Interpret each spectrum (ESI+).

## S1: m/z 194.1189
135.0426(100%) [C8H7O2+];107.0489(66%) [C7H7O+];194.1173(31%) [C11H16NO2+ (precursor)];91.0544(31%) [C7H7+];79.0579(20%);117.0368(18%);116.0707(17%) [C5H10NO2+];79.0212(16%);134.9387(15%);86.0508(15%);119.0051(15%);90.9447(12%);151.9822(12%);126.9608(11%);82.0649(11%) [C5H8N+];84.0816(10%) [C5H10N+];95.0102(10%);95.0533(10%);174.9631(10%);105.0449(9%);132.9591(9%);92.9843(9%)
ID: C11H16NO2+; most likely C11H15NO2 as [M+H]+. No structure assigned. Retention 136 s.

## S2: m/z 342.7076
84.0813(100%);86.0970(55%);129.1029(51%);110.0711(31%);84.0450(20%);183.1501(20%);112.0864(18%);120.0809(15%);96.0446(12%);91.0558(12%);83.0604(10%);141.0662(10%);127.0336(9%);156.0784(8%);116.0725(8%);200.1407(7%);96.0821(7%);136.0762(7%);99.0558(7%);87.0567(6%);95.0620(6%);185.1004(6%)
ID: Small ions: 116.0725 C5H10NO2+, 96.0821 C6H10N+, 95.0620 C5H7N2+, 87.0567 C3H7N2O+, 86.0970 C5H12N+, 84.0813 C5H10N+. No formula scored well. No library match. Retention 140 s.

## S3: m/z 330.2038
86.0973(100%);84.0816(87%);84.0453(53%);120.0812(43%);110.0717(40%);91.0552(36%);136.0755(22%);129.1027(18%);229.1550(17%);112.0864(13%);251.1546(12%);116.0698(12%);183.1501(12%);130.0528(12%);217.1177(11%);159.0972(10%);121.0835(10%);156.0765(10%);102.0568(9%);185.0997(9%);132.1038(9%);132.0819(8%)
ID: Small ions: 132.1038 C6H14NO2+, 116.0698 C5H10NO2+, 102.0568 C4H8NO2+, 86.0973 C5H12N+, 84.0816 C5H10N+, 84.0453 C4H6NO+. Ranked ion formulas (unconfirmed): C15H28N3O5+ (93% of fragment height). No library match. Retention 142 s.

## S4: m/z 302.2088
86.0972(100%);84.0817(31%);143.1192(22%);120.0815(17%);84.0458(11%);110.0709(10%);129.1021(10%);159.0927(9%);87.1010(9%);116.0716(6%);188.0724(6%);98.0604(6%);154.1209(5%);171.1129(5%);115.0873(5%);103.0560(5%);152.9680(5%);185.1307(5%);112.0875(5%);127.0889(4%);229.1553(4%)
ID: Small ions: 116.0716 C5H10NO2+, 115.0873 C5H11N2O+, 86.0972 C5H12N+, 84.0817 C5H10N+, 84.0458 C4H6NO+. Ranked ion formulas (unconfirmed): C14H28N3O4+ (85% of fragment height). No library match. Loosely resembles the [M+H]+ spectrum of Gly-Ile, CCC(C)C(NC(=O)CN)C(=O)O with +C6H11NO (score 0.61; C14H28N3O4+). Retention 144 s.

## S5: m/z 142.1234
83.0863(100%) [C6H11+];142.1243(52%) [C8H16NO+ (precursor)];83.0501(23%) [C5H7O+];125.1002(21%);82.0719(17%);81.0187(16%);85.0830(16%);86.0600(12%) [C4H8NO+];79.0559(11%) [C6H7+];95.0888(11%);81.0577(10%);97.1026(9%) [C7H13+];98.0951(8%) [C6H12N+];127.0519(8%);100.0733(6%);100.1114(5%) [C6H14N+]
ID: C8H16NO+; most likely C8H15NO as [M+H]+. No structure assigned. Retention 149 s.
Chance of each structure for C8H15NO [M+H]+: 3,5-dimethylhex-2-enamide, CC(=CC(N)=O)CC(C)C 0.13; none of these 0.87

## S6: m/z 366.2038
120.0814(100%) [C8H10N+];86.0973(80%) [C5H12N+];184.0732(15%);166.0865(14%) [C9H12NO2+];136.0756(13%) [C8H10NO+];173.1312(13%) [C13H17+];128.0402(12%);110.0714(11%) [C5H8N3+];207.1140(11%) [C11H15N2O2+];103.0550(11%) [C8H7+];127.0318(10%);84.0824(10%) [C5H10N+];128.1089(8%) [C7H14NO+];253.1178(8%) [C12H17N2O4+];121.0829(8%);91.0546(7%) [C7H7+];104.1067(7%) [C5H14NO+];86.0071(7%);202.0673(7%);144.0819(7%) [C10H10N+];141.0496(6%) [C2H9N2O5+];84.0454(6%) [C4H6NO+]
ID: [M+H]+ of C18H27N3O5; a weak lead is Leu-Ser-Phe, CC(C)CC(N)C(=O)NC(CO)C(=O)NC(Cc1ccccc1)C(=O)O or something close to it. Class: Polypeptides. Retention 149 s.
Chance of each structure for C18H27N3O5 [M+H]+: Leu-Ser-Phe, CC(C)CC(N)C(=O)NC(CO)C(=O)NC(Cc1ccccc1)C(=O)O 0.16; Leu-Phe-Ser, CC(C)CC(N)C(=O)NC(Cc1ccccc1)C(=O)NC(CO)C(=O)O 0.03; none of these 0.81

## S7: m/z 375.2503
86.0973(100%) [C5H12N+];170.1193(69%) [C9H16NO2+];83.0863(38%) [C6H11+];127.0339(31%);120.0804(28%) [C8H10N+];97.1011(28%) [C7H13+];142.1228(24%) [C8H16NO+];184.0745(24%) [C12H10NO+];125.0010(21%);124.1119(21%) [C8H14N+];84.0809(20%) [C5H10N+];135.0839(18%);107.0873(16%) [C8H11+];125.0961(15%) [C8H13O+];110.0711(13%);84.0450(12%) [C4H6NO+];104.1082(12%) [C5H14NO+];128.0411(12%);102.0559(12%) [C4H8NO2+];263.1402(11%);103.0528(10%) [C8H7+];79.0523(10%)
ID: Composition C18H35N2O6+; not identified further. A better scan would help confirm this. Retention 150 s.

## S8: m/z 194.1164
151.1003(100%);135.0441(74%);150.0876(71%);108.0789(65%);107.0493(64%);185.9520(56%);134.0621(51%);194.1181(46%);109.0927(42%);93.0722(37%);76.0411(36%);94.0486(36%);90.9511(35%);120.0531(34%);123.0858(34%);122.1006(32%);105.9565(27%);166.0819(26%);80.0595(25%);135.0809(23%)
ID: Precursor loses C3H9N to 135.0441. Small ions: 76.0411 C2H6NO2+. No formula scored well. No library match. Retention 151 s.

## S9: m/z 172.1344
109.1022(100%) [C8H13+];81.0708(74%) [C6H9+];155.1081(42%) [C9H15O2+];95.0855(35%) [C7H11+];83.0862(24%) [C6H11+];91.0556(19%) [C7H7+];172.1346(12%) [C9H18NO2+ (precursor)];79.0540(11%) [C6H7+];119.0859(10%) [C9H11+];107.0876(10%) [C8H11+];95.0494(9%) [C6H7O+];82.0733(7%);93.0714(6%) [C7H9+];110.1058(6%);85.0659(4%) [C5H9O+]
ID: C9H18NO2+; most likely C9H14O2 as [M+NH4]+. No structure assigned. A better scan would help confirm this. Retention 152 s.

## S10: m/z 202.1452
184.1343(100%) [C10H18NO2+];121.1018(74%) [C9H13+];95.0860(72%) [C7H11+];93.0700(55%) [C7H9+];138.1289(55%) [C9H16N+];97.1018(41%) [C7H13+];79.0546(36%) [C6H7+];139.1123(35%) [C9H15O+];97.0648(24%) [C6H9O+];86.0602(21%) [C4H8NO+];156.1375(20%) [C9H18NO+];166.1246(20%) [C10H16NO+];114.1286(19%) [C7H16N+];81.0702(16%) [C6H9+];83.0490(16%) [C5H7O+];100.0773(15%) [C5H10NO+];123.0589(15%);128.0415(14%);91.0559(12%) [C7H7+];127.0337(11%);83.0853(10%) [C6H11+];96.0805(8%) [C6H10N+]
ID: C10H20NO3+; most likely C10H19NO3 as [M+H]+. No structure assigned. Class: Fatty Acyls. A better scan would help confirm this. Retention 153 s.
Chance of each structure for C10H19NO3 [M+H]+: 10-amino-10-oxodecanoic acid, NC(=O)CCCCCCCCC(=O)O 0.36; none of these 0.64

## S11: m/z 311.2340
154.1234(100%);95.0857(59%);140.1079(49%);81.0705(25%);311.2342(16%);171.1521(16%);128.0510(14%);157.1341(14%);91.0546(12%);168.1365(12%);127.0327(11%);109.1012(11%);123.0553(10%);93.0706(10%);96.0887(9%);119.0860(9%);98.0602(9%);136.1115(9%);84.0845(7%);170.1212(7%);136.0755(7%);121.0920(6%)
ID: Small ions: 93.0706 C7H9+, 81.0705 C6H9+. Ranked ion formulas (unconfirmed): C17H31N2O3+ (76% of fragment height). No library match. Retention 155 s.

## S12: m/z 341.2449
154.1238(100%) [C9H16NO+];171.1499(30%) [C9H19N2O+];109.1013(14%) [C8H13+];83.0861(10%) [C6H11+];341.2440(10%) [C18H33N2O4+ (precursor)];81.0709(10%) [C6H9+];91.0546(9%) [C7H7+];168.1393(8%) [C10H18NO+];155.1283(8%);140.1078(7%) [C8H14NO+];120.0825(7%) [C8H10N+];136.1129(7%) [C9H14N+];79.0556(6%) [C6H7+];119.0866(6%) [C9H11+];93.0705(5%) [C7H9+];84.0815(5%) [C5H10N+];323.2339(5%) [C18H31N2O3+];172.1341(5%) [C9H18NO2+];306.2097(4%) [C18H28NO3+];107.0862(4%) [C8H11+]
ID: C18H33N2O4+; most likely C18H32N2O4 as [M+H]+. No structure assigned. Retention 156 s.

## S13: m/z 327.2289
154.1229(100%) [C9H16NO+];171.1495(30%) [C9H19N2O+];140.1075(13%) [C8H14NO+];109.1022(13%) [C8H13+];95.0849(12%) [C7H11+];155.1309(11%);126.1268(11%) [C8H16N+];81.0694(11%) [C6H9+];136.1116(10%) [C9H14N+];168.1408(10%);119.0845(10%) [C9H11+];91.0555(9%) [C7H7+];84.0827(9%) [C5H10N+];120.0810(8%) [C8H10N+];309.2221(7%);82.0726(7%);172.1538(6%);294.1653(6%);111.0787(5%);136.0754(5%) [C8H10NO+];138.1009(5%);95.0489(5%) [C6H7O+]
ID: Tentative composition C17H31N2O4+. Retention 157 s.

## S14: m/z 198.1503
198.1502(100%) [C11H20NO2+ (precursor)];93.0702(85%) [C7H9+];79.0548(83%) [C6H7+];135.1172(69%) [C10H15+];81.0714(48%) [C6H9+];180.1364(46%);91.0554(45%) [C7H7+];107.0861(41%) [C8H11+];83.0844(40%) [C6H11+];83.0493(40%) [C5H7O+];152.1439(39%) [C10H18N+];153.1273(35%) [C10H17O+];100.0755(33%) [C5H10NO+];97.0635(31%) [C6H9O+];86.0606(28%) [C4H8NO+];170.1588(27%);105.0438(25%);82.0660(25%) [C5H8N+];84.0798(21%) [C5H10N+];128.1418(20%) [C8H18N+];109.1033(18%);111.1191(17%)
ID: Composition C11H20NO2+; not identified further. A better scan would help confirm this. Retention 159 s.

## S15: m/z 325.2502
154.1230(100%) [C9H16NO+];171.1491(22%) [C9H19N2O+];91.0549(17%) [C7H7+];95.0852(15%) [C7H11+];109.1018(14%) [C8H13+];81.0690(14%) [C6H9+];93.0698(11%) [C7H9+];155.1239(8%);83.0862(8%) [C6H11+];126.1264(7%) [C8H16N+];110.1038(6%);157.1358(5%);140.1110(5%);119.0868(5%) [C9H11+];79.0565(5%);83.0500(4%) [C5H7O+]
ID: Tentative composition C18H33N2O3+. Retention 160 s.

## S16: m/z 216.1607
198.1493(100%) [C11H20NO2+];93.0696(80%) [C7H9+];152.1414(71%);79.0547(59%) [C6H7+];135.1174(49%) [C10H15+];107.0850(45%) [C8H11+];95.0873(38%) [C7H11+];153.1306(37%);180.1373(37%) [C11H18NO+];100.0762(34%) [C5H10NO+];109.1036(29%);86.0608(29%) [C4H8NO+];86.0990(23%);170.1543(20%) [C10H20NO+];83.0830(19%);145.0974(19%);114.0926(18%) [C6H12NO+];97.0668(18%) [C6H9O+];128.1466(16%);85.0658(15%) [C5H9O+];129.1481(12%);111.0814(11%) [C7H11O+]
ID: C11H22NO3+; most likely C11H21NO3 as [M+H]+. No structure assigned. A better scan would help confirm this. Retention 161 s.
Chance of each structure for C11H21NO3 [M+H]+: 11-amino-11-oxoundecanoic acid, NC(=O)CCCCCCCCCC(=O)O (in silico) 0.17; 11-amino-2-oxoundecanoic acid, NCCCCCCCCCC(=O)C(=O)O 0.03; none of these 0.80

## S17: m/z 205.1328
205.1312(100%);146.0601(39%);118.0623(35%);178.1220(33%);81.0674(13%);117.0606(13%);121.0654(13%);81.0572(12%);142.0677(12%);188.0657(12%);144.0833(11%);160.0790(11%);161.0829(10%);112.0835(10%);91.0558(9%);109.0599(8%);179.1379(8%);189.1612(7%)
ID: Precursor loses HCN to 178.1220, C3H9N to 146.0601. No formula scored well. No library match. Retention 162 s.

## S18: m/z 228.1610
83.0854(100%) [C6H11+];79.0536(97%) [C6H7+];81.0698(95%) [C6H9+];93.0691(89%) [C7H9+];212.1661(58%);107.0864(56%) [C8H11+];105.0462(46%);100.0747(43%) [C5H10NO+];147.1206(39%);82.0639(35%) [C5H8N+];91.0540(34%) [C7H7+];194.1557(33%);166.1599(26%) [C11H20N+];97.0660(25%) [C6H9O+];95.0855(25%) [C7H11+];149.1375(23%);83.0481(22%) [C5H7O+];167.1457(19%);152.9889(18%);96.0838(16%);121.1030(15%) [C9H13+];184.1741(14%)
ID: Tentatively the lipid FA 10:1 amide of glycine (C12H21NO3, [M+H]+). Retention 163 s.

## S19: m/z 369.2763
154.1222(100%) [C9H16NO+];182.1547(96%) [C11H20NO+];95.0862(38%) [C7H11+];199.1829(33%) [C11H23N2O+];196.1700(31%) [C12H22NO+];81.0711(26%) [C6H9+];168.1366(25%) [C10H18NO+];171.1485(22%) [C9H19N2O+];93.0703(20%) [C7H9+];334.2365(16%) [C20H32NO3+];83.0867(15%) [C6H11+];109.1013(14%) [C8H13+];86.0956(13%) [C5H12N+];105.0753(13%);183.1568(12%);97.1000(11%) [C7H13+];104.1102(11%);185.1642(11%) [C10H21N2O+];140.1060(10%) [C8H14NO+];91.0544(9%) [C7H7+];133.0894(9%);107.0847(9%) [C8H11+]
ID: Tentative composition C20H37N2O4+. A better scan would help confirm this. Retention 165 s.
Chance of each structure for C20H36N2O4 [M+H]+: NCC1(CC(=O)OCCOC(=O)CC2(CN)CCCCC2)CCCCC1 0.24; none of these 0.76

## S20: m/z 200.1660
81.0704(100%) [C6H9+];95.0862(80%) [C7H11+];79.0542(23%) [C6H7+];183.1387(18%) [C11H19O2+];200.1664(15%) [C11H22NO2+ (precursor)];93.0710(8%) [C7H9+];96.0886(7%);91.0537(6%) [C7H7+];105.0702(5%) [C8H9+];83.0870(5%) [C6H11+];119.0883(5%);80.0605(4%)
ID: Tentative composition C11H22NO2+. Retention 166 s.

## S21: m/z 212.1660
212.1640(100%) [C12H22NO2+ (precursor)];81.0720(72%);93.0704(65%) [C7H9+];166.1601(65%) [C11H20N+];107.0863(58%) [C8H11+];79.0533(55%) [C6H7+];91.0548(55%) [C7H7+];105.0440(47%);85.0665(38%) [C5H9O+];194.1568(34%);131.0844(34%) [C10H11+];97.0656(32%) [C6H9O+];149.1347(27%);79.0216(22%);123.1030(21%);83.0861(20%) [C6H11+];95.0863(20%) [C7H11+];134.0620(20%);184.1701(20%) [C11H22NO+];128.1081(19%) [C7H14NO+];84.0842(17%);167.1471(16%)
ID: Composition C12H22NO2+; not identified further. Possibly formed in the source. Retention 166 s.

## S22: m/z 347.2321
347.2299(100%) [C18H32N2NaO3+ (precursor)];86.0966(42%) [C5H12N+];84.0446(22%) [C4H6NO+];105.0707(19%) [C8H9+];83.0744(16%);166.0954(16%);345.2679(16%);143.0923(15%);187.1097(15%);143.0015(15%);96.0899(14%);154.1207(14%) [C7H17NNaO+];119.0840(14%);157.1357(14%) [C8H17N2O+];212.1082(14%);328.3211(14%);79.0553(13%) [C6H7+];95.0856(13%) [C7H11+];114.0651(13%);163.1509(13%);213.1527(13%);226.1595(13%)
ID: Tentative composition C18H32N2NaO3+. Another ion of the same compound would help confirm this. Retention 169 s.

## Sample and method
Organism or sample type: Mus musculus
MS platform: maXis
Material: footpad tissue
Project: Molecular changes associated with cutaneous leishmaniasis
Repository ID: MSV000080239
